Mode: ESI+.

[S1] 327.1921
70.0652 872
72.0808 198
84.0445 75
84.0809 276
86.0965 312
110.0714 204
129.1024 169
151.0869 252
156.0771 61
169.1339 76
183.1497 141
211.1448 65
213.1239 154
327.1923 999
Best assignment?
Ion formula probably C16H27N2O5+. Confidence 0.60. RT 2.5 min.
Annotated peaks: 70.0652 C4H8N+; 72.0808 C4H10N+; 84.0445 C4H6NO+; 84.0809 C5H10N+; 86.0965 C5H12N+; 129.1024 C6H13N2O+; 151.0869 C8H11N2O+; 169.1339 C9H17N2O+; 183.1497 C10H19N2O+; 211.1448 C11H19N2O2+; 213.1239 C10H17N2O3+; 327.1923 C16H27N2O5+ precursor

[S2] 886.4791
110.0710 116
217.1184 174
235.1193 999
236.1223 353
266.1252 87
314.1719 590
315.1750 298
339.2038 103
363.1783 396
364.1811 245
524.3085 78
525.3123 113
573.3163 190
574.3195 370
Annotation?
C41H64N11O11+; most likely C41H63N11O11 as [M+H]+. No structure assigned. Likely class: Polypeptides. Confidence 0.82. RT 2.5 min.
Annotated peaks: 110.0710 C5H8N3+; 217.1184 C9H17N2O4+; 235.1193 C11H15N4O2+; 266.1252 C11H16N5O3+; 364.1811 C25H22N3+

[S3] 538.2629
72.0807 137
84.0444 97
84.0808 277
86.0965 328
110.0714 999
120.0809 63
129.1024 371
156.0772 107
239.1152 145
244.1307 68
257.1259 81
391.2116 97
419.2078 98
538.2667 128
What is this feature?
C23H36N7O8+; most likely C23H35N7O8 as [M+H]+. No structure assigned. Confidence 0.84. RT 2.5 min.
Annotated peaks: 72.0807 C4H10N+; 84.0444 C4H6NO+; 84.0808 C5H10N+; 86.0965 C5H12N+; 110.0714 C5H8N3+; 120.0809 C8H10N+; 129.1024 C6H13N2O+; 156.0772 C6H10N3O2+; 239.1152 C12H17NO4+•; 244.1307 C11H14N7+; 538.2667 C23H36N7O8+ precursor

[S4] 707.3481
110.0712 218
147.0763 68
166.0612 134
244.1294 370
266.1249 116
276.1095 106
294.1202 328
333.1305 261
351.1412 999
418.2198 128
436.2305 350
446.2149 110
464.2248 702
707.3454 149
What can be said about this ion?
Tentative formulas, best first: C39H44FN8O4+, score 0.76; C29H51N6O14+, score 0.22. If right, neutral C39H43FN8O4, [M+H]+. Under C39H44FN8O4+: main product ions: 333.1305 C14H17N6O4+, 294.1202 C12H16N5O4+, 244.1294 C10H18N3O4+, 166.0612 C7H8N3O2+, 147.0763 C5H11N2O3+, 110.0712 C5H8N3+. RT 2.5 min.

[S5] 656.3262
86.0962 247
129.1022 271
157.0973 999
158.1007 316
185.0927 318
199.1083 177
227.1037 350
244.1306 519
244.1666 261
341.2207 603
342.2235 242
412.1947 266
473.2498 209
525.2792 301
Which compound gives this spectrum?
Ion formula probably C28H46N7O11+. Confidence 0.59. RT 2.5 min.
Annotated peaks: 86.0962 C5H12N+; 129.1022 C6H13N2O+; 157.0973 C7H13N2O2+; 185.0927 C8H13N2O3+; 199.1083 C9H15N2O3+; 244.1306 C11H14N7+; 244.1666 C11H22N3O3+
Chance of each structure for C28H45N7O11 [M+H]+: CCC(C)C(NC(=O)C(CCC(=O)O)NC(=O)C1CCCN1C(=O)C1CCCN1C(=O)C(N)CO)C(=O)NC(CC(N)=O)C(=O)O, p=0.19; not listed, p=0.81

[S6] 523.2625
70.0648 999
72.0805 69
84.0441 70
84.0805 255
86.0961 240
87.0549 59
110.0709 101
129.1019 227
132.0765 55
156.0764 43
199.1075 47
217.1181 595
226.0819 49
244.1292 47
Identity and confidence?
Tentative formulas, best first: C21H39N4O11+, score 0.14. By mass alone: 110.0709 C5H8N3+, 87.0549 C3H7N2O+, 86.0961 C5H12N+, 84.0805 C5H10N+, 84.0441 C4H6NO+, 72.0805 C4H10N+, 70.0648 C4H8N+. Often a marker: 86.0961 (leucine or isoleucine immonium), 84.0805 (lysine or pipecolate immonium), 70.0648 (proline immonium); isomers are possible. RT 2.5 min.

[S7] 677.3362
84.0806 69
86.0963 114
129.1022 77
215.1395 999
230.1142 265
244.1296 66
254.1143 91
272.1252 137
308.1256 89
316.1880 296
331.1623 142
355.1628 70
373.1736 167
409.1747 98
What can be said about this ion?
By mass alone: 129.1022 C6H13N2O+, 86.0963 C5H12N+, 84.0806 C5H10N+. RT 2.5 min.

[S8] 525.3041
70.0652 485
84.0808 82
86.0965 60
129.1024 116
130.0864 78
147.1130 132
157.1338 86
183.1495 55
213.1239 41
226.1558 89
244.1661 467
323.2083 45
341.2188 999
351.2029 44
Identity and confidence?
[M+H]+ of C24H40N6O7; a weak lead is NCCCCC(NC(=O)C(CO)NC(=O)C1CCCN1C(=O)C1CCCN1C(=O)C1CCCN1)C(=O)O or something close to it. Likely class: Polypeptides. Confidence 0.50. RT 2.5 min.
Annotated peaks: 70.0652 C4H8N+; 84.0808 C5H10N+; 86.0965 C5H12N+; 129.1024 C6H13N2O+; 130.0864 C6H12NO2+; 147.1130 C6H15N2O2+; 157.1338 C8H17N2O+; 183.1495 C10H19N2O+; 213.1239 C10H17N2O3+; 226.1558 C11H20N3O2+; 244.1661 C11H22N3O3+; 323.2083 C16H27N4O3+; 341.2188 C16H29N4O4+; 351.2029 C17H27N4O4+

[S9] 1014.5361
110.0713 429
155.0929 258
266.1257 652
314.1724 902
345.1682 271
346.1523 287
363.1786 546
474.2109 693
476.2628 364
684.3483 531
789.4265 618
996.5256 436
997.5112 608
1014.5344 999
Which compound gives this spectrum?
Neutral losses: NH3 to 997.5112, H2O to 996.5256. By mass alone: 155.0929 C6H11N4O+, 110.0713 C5H8N3+. Often a marker: 110.0713 (histidine immonium); isomers are possible. RT 2.5 min.

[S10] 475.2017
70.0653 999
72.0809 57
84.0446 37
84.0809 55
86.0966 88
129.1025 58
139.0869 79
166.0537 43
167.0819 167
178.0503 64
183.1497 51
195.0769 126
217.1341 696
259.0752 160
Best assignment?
Ion formula probably C23H31N4O5S+. Confidence 0.56. RT 2.5 min.
Annotated peaks: 70.0653 C4H8N+; 72.0809 C4H10N+; 84.0809 C5H10N+; 86.0966 C5H12N+; 129.1025 C6H13N2O+; 139.0869 C7H11N2O+; 166.0537 C5H12NO3S+; 167.0819 C8H11N2O2+; 178.0503 C9H8NO3+; 183.1497 C10H19N2O+; 195.0769 C9H11N2O3+; 217.1341 C13H17N2O+

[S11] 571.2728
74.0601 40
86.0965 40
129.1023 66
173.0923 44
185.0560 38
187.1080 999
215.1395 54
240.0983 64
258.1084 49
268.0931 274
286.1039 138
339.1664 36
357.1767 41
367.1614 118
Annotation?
C24H39N6O10+; most likely C24H38N6O10 as [M+H]+. No structure assigned. Confidence 0.81. RT 2.5 min.
Annotated peaks: 129.1023 C6H13N2O+; 173.0923 C7H13N2O3+; 187.1080 C8H15N2O3+; 215.1395 C10H19N2O3+; 240.0983 C10H14N3O4+; 258.1084 C10H16N3O5+; 268.0931 C11H14N3O5+; 286.1039 C11H16N3O6+

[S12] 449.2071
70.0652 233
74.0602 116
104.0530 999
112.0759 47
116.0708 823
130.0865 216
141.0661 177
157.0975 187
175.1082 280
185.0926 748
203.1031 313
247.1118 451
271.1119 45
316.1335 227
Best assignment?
[M+H]+ of C18H32N4O7S; a weak lead is CSCCC(NC(=O)C(NC(=O)C(N)C(C)O)C(C)O)C(=O)N1CCCC1C(=O)O or something close to it. Likely class: Carboxylic acids and derivatives. Confidence 0.55. RT 2.5 min.
Annotated peaks: 70.0652 C4H8N+; 74.0602 C3H8NO+; 104.0530 C4H10NS+; 112.0759 C6H10NO+; 116.0708 C5H10NO2+; 130.0865 C6H12NO2+; 141.0661 C6H9N2O2+; 157.0975 C7H13N2O2+; 175.1082 C7H15N2O3+; 185.0926 C8H13N2O3+; 203.1031 C8H15N2O4+; 247.1118 C10H19N2O3S+; 271.1119 C12H19N2O3S+; 316.1335 C13H22N3O4S+
Chance of each structure for C18H32N4O7S [M+H]+: CSCCC(NC(=O)C(NC(=O)C(N)C(C)O)C(C)O)C(=O)N1CCCC1C(=O)O, p=0.55; not listed, p=0.45

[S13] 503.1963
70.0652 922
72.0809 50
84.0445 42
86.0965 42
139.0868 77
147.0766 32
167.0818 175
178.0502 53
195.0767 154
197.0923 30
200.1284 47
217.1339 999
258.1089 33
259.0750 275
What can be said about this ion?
By mass alone: 167.0818 C8H11N2O2+, 139.0868 C7H11N2O+, 70.0652 C4H8N+. Often a marker: 70.0652 (proline immonium); isomers are possible. RT 2.6 min.

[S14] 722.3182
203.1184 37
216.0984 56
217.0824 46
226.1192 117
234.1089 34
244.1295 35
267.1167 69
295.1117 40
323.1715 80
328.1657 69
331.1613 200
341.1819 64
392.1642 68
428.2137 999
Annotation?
Ion formula probably C32H48N7O10S+. Confidence 0.67. RT 2.6 min.
Annotated peaks: 226.1192 C10H16N3O3+
Chance of each structure for C32H47N7O10S [M+H]+: CS(=O)CCC(N)C(=O)NC(Cc1ccccc1)C(=O)N1CCCC1C(=O)N1CCCC1C(=O)NC(CCC(N)=O)C(=O)NC(CO)C(=O)O (in silico), p=0.10; not listed, p=0.90

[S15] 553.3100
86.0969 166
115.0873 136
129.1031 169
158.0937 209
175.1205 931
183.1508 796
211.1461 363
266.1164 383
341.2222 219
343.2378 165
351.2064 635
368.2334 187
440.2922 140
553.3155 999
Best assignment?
By mass alone: 115.0873 C5H11N2O+, 86.0969 C5H12N+. Often a marker: 86.0969 (leucine or isoleucine immonium); isomers are possible. RT 2.6 min.

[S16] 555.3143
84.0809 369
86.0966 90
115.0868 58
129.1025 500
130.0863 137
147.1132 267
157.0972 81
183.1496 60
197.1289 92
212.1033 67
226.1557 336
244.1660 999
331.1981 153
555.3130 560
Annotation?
C25H43N6O8+; most likely C25H42N6O8 as [M+H]+. No structure assigned. This scan alone may not settle the call. Confidence 0.78. RT 2.6 min.
Annotated peaks: 84.0809 C5H10N+; 86.0966 C5H12N+; 115.0868 C5H11N2O+; 129.1025 C6H13N2O+; 130.0863 C6H12NO2+; 147.1132 C6H15N2O2+; 157.0972 C7H13N2O2+; 183.1496 C10H19N2O+; 197.1289 C10H17N2O2+; 212.1033 C9H14N3O3+; 226.1557 C11H20N3O2+; 244.1660 C11H22N3O3+; 331.1981 C14H27N4O5+; 555.3130 C25H43N6O8+ precursor

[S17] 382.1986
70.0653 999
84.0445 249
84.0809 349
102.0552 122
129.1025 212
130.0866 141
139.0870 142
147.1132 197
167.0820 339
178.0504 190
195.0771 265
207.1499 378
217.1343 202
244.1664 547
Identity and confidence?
Ion formula probably C18H28N3O6+. This ion alone may not settle the call. Confidence 0.54. RT 2.6 min.
Annotated peaks: 70.0653 C4H8N+; 84.0445 C4H6NO+; 84.0809 C5H10N+; 102.0552 C4H8NO2+; 129.1025 C6H13N2O+; 130.0866 C6H12NO2+; 139.0870 C7H11N2O+; 147.1132 C6H15N2O2+; 167.0820 C8H11N2O2+; 178.0504 C9H8NO3+; 195.0771 C9H11N2O3+; 207.1499 C12H19N2O+; 217.1343 C13H17N2O+; 244.1664 C11H22N3O3+

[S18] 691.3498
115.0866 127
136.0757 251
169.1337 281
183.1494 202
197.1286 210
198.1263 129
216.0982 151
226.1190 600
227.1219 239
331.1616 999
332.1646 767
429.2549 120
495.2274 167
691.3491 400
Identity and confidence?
Ion formula probably C30H47N10O9+. This scan alone may not settle the call. Confidence 0.71. RT 2.6 min.
Annotated peaks: 115.0866 C5H11N2O+; 136.0757 C8H10NO+; 169.1337 C9H17N2O+; 183.1494 C10H19N2O+; 197.1286 C10H17N2O2+; 216.0982 C8H14N3O4+; 226.1190 C10H16N3O3+; 495.2274 C15H31N10O9+; 691.3491 C30H47N10O9+ precursor

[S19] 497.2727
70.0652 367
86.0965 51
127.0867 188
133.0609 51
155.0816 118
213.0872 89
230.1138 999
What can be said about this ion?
[M+H]+ of C22H36N6O7; a weak lead is CCC(C)C(NC(=O)C1CCCN1C(=O)CN)C(=O)N1CCCC1C(=O)NC(CC(N)=O)C(=O)O or something close to it. Likely class: Polypeptides. Confidence 0.52. RT 2.6 min.
Annotated peaks: 70.0652 C4H8N+; 86.0965 C5H12N+; 127.0867 C6H11N2O+; 133.0609 C4H9N2O3+; 155.0816 C7H11N2O2+; 213.0872 C9H13N2O4+; 230.1138 C9H16N3O4+
Chance of each structure for C22H36N6O7 [M+H]+: CCC(C)C(NC(=O)C1CCCN1C(=O)CN)C(=O)N1CCCC1C(=O)NC(CC(N)=O)C(=O)O, p=0.20; CC(C)CC(NC(=O)C1CCCN1C(=O)CN)C(=O)N1CCCC1C(=O)NC(CC(N)=O)C(=O)O (in silico), p=0.06; not listed, p=0.74

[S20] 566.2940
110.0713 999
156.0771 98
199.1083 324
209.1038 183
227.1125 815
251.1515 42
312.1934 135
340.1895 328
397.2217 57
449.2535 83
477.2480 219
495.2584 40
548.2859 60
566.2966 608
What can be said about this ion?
By mass alone: 156.0771 C6H10N3O2+, 110.0713 C5H8N3+. Often a marker: 110.0713 (histidine immonium); isomers are possible. RT 2.6 min.

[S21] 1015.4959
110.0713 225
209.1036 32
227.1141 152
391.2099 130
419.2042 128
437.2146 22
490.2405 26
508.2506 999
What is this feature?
C44H67N14O14+; most likely C22H33N7O7 as [2M+H]+. No structure assigned. This ion alone may not settle the call. Confidence 0.82. RT 2.6 min.
Annotated peaks: 110.0713 C5H8N3+; 227.1141 C9H15N4O3+

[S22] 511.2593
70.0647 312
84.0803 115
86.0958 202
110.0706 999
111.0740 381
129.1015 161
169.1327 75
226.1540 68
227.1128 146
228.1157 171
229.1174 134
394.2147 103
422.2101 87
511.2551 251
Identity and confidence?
By mass alone: 86.0958 C5H12N+, 84.0803 C5H10N+, 70.0647 C4H8N+. Often a marker: 86.0958 (leucine or isoleucine immonium), 70.0647 (proline immonium); isomers are possible. RT 2.6 min.

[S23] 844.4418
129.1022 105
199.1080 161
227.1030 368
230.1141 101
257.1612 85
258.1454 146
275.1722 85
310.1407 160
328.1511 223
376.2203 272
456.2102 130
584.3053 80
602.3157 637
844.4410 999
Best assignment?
Ion formula probably C36H62N9O14+. Confidence 0.68. RT 2.6 min.
Annotated peaks: 129.1022 C6H13N2O+; 199.1080 C9H15N2O3+; 227.1030 C10H15N2O4+; 257.1612 C11H21N4O3+; 844.4410 C36H62N9O14+ precursor

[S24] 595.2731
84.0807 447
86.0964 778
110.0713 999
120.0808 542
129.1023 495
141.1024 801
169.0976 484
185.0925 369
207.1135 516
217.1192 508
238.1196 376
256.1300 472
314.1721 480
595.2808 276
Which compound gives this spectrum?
Ion formula probably C26H39N6O10+. This ion alone may not settle the call. Confidence 0.76. RT 2.6 min.
Annotated peaks: 84.0807 C5H10N+; 86.0964 C5H12N+; 110.0713 C5H8N3+; 120.0808 C8H10N+; 129.1023 C6H13N2O+; 141.1024 C7H13N2O+; 169.0976 C8H13N2O2+; 185.0925 C8H13N2O3+; 207.1135 C11H15N2O2+; 238.1196 C11H16N3O3+; 256.1300 C11H18N3O4+; 314.1721 C14H24N3O5+

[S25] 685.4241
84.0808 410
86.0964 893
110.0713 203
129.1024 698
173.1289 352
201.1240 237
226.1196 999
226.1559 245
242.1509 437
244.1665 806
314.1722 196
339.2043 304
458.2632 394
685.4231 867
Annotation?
Ion formula probably C31H57N8O9+. This scan alone may not settle the call. Confidence 0.57. RT 2.6 min.
Annotated peaks: 84.0808 C5H10N+; 86.0964 C5H12N+; 110.0713 C5H8N3+; 129.1024 C6H13N2O+; 173.1289 C8H17N2O2+; 201.1240 C9H17N2O3+; 226.1196 C10H16N3O3+; 226.1559 C11H20N3O2+; 242.1509 C11H20N3O3+; 244.1665 C11H22N3O3+; 685.4231 C31H57N8O9+ precursor

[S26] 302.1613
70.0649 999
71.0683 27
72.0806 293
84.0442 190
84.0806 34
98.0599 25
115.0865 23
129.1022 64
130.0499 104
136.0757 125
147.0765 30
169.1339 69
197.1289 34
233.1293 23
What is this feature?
Ion formula probably C15H20N5O2+. This ion alone may not settle the call. Confidence 0.63. RT 2.6 min.
Annotated peaks: 70.0649 C4H8N+; 72.0806 C4H10N+; 84.0442 C4H6NO+; 129.1022 C6H13N2O+; 136.0757 C8H10NO+; 169.1339 C9H17N2O+

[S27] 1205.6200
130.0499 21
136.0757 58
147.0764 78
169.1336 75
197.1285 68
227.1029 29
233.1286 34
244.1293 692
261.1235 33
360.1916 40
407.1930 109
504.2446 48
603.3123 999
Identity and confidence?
Ion formula probably C58H85N12O16+. This ion alone may not settle the call. Some main peaks are unassigned, so the spectrum may be mixed. RT 2.7 min.

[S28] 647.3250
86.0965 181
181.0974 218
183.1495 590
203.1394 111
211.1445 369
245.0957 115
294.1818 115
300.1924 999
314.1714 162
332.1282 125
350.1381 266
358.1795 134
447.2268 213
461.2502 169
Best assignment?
C27H47N6O12+; most likely C27H46N6O12 as [M+H]+. No structure assigned. This scan alone may not settle the call. Confidence 0.86. RT 2.7 min.
Annotated peaks: 86.0965 C5H12N+; 181.0974 C9H13N2O2+; 183.1495 C10H19N2O+; 203.1394 C9H19N2O3+; 211.1445 C11H19N2O2+; 245.0957 C18H13O+; 294.1818 C15H24N3O3+; 300.1924 C14H26N3O4+; 314.1714 C14H24N3O5+; 332.1282 C21H18NO3+; 350.1381 C21H20NO4+; 447.2268 C24H33NO7+•; 461.2502 C21H37N2O9+

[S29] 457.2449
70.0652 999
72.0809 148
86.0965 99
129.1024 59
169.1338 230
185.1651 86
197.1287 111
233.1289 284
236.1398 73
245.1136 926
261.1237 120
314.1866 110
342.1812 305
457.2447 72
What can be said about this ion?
C24H33N4O5+; most likely C24H32N4O5 as [M+H]+. No structure assigned. Confidence 0.76. RT 2.7 min.
Annotated peaks: 70.0652 C4H8N+; 72.0809 C4H10N+; 86.0965 C5H12N+; 129.1024 C6H13N2O+; 169.1338 C9H17N2O+; 185.1651 C10H21N2O+; 197.1287 C10H17N2O2+; 233.1289 C13H17N2O2+; 236.1398 C12H18N3O2+; 245.1136 C10H17N2O5+; 261.1237 C14H17N2O3+; 314.1866 C18H24N3O2+; 342.1812 C19H24N3O3+; 457.2447 C24H33N4O5+ precursor
Chance of each structure for C24H32N4O5 [M+H]+: Mabetailiamide, CC(C)C1NC(=O)C2CCCN2C(=O)C(Cc2ccc(O)cc2)NC(=O)C2CCCN2C1=O, p=0.20; not listed, p=0.80

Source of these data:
Organism: Escherichia coli
Mass spectrometer: Orbitrap ID-X
Preparation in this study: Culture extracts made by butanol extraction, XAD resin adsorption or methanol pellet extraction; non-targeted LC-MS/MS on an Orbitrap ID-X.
Sample metadata: method: Orbitrap ID-X LC-MS/MS; medium: LB; extract: XAD resin
Data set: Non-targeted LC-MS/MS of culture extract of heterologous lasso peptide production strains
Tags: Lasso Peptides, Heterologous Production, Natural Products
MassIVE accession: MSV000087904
